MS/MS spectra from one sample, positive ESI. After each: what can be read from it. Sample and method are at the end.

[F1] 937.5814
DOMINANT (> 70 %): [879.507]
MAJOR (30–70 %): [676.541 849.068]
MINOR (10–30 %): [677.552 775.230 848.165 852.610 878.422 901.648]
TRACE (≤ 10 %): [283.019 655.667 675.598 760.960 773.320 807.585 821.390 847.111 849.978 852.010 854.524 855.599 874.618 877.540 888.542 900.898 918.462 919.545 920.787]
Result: A weak lead: PI 42:7, C51H85O13P, [M+H]+. tR 18.1 min.
Annotated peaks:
  855.599 = C51H83O10+
  879.507 = C47H76O13P+

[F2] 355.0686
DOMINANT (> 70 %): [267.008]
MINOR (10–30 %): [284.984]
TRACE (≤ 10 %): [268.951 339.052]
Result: Likely siloxane background ion. A better scan would help confirm this. tR 22.5 min.

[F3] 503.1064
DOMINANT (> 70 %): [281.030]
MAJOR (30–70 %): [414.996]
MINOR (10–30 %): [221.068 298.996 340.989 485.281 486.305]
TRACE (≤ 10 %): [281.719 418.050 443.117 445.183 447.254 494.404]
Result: Likely siloxane background ion. A better scan would help confirm this. tR 17.4 min.

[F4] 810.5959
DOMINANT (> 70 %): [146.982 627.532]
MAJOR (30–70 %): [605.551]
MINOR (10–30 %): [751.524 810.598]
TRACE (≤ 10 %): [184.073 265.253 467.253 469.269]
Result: Best ion formula, uncertain: C44H86NNaO8P+. A better scan would help confirm this. tR 22.0 min.
Annotated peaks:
  146.982 = C2H5NaO4P+
  467.253 = C23H41NaO6P+
  751.524 = C41H77NaO8P+
  810.598 = C44H86NNaO8P+ (precursor)

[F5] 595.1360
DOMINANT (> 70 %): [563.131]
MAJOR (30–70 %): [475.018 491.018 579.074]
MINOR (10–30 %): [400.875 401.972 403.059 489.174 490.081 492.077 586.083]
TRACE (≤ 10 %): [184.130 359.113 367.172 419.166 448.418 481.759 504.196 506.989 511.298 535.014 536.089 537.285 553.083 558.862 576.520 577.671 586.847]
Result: Unknown. tR 17.5 min.

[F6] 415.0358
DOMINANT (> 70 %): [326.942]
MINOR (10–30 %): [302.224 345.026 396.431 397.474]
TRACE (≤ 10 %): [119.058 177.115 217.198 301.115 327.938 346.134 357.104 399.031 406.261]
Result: Likely inorganic or metal-containing ion. A better scan would help confirm this. tR 18.8 min.

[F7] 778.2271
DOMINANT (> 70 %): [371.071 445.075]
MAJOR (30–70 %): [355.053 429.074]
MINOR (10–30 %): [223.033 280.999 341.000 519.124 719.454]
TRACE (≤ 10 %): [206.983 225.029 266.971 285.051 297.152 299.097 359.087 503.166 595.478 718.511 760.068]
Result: Likely siloxane background ion. A better scan would help confirm this. tR 17.3 min.

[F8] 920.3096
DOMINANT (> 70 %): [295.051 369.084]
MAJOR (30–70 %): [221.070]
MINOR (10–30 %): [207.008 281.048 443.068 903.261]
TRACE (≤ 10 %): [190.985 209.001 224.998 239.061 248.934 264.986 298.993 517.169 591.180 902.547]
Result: Likely siloxane background ion. A better scan would help confirm this. tR 25.0 min.

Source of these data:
Organism or sample type: Homo sapiens
MS platform: LTQ Velos ETD
Method: LC-MS/MS lipidomics, positive mode
Clinical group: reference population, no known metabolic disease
Material: cerebrospinal fluid
Project: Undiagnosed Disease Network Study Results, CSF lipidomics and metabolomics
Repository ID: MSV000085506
